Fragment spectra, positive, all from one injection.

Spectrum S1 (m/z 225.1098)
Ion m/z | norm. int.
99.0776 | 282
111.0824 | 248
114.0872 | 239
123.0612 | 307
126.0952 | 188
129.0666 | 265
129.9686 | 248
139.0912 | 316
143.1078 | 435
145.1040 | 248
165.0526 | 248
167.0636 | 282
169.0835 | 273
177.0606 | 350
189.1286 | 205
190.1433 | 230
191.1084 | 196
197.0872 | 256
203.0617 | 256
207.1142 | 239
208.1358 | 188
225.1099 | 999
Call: Best ion formula, uncertain: C10H18NaO4+. The call may need more than this one scan. Some main peaks are unassigned, so the spectrum may be mixed. It comes off at 105 s.

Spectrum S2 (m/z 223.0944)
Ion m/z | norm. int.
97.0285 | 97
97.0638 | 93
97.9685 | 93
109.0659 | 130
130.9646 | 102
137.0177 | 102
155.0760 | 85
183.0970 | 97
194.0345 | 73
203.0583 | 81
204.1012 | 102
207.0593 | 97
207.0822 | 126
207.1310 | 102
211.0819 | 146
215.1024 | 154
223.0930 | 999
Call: Best ion formula, uncertain: C10H16NaO4+. A better scan would help confirm this. It comes off at 111 s.

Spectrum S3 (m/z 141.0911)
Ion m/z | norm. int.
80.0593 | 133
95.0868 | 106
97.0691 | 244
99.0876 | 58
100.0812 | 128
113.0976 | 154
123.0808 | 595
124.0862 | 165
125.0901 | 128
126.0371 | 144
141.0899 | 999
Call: C8H13O2+; most likely C8H12O2 as [M+H]+. No structure assigned. It comes off at 104 s.

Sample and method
Organism listed for the study: Homo sapiens
Mass spectrometer: maXis
Preparation in this study: Swabs extracted in 50:50 ethanol-water, dried and resuspended with internal standards; UPLC C18 reverse phase, Maxis Impact II QTOF, positive ESI, data-dependent MS/MS.
Study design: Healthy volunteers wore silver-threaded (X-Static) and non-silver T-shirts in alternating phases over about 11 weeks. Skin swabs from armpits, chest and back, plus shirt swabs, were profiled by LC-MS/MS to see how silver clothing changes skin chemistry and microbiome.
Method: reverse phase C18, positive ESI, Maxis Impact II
Material: shirt swab
Time: Week 11
Data set: Lululemon clothes study
Keywords: clothes, beauty
MassIVE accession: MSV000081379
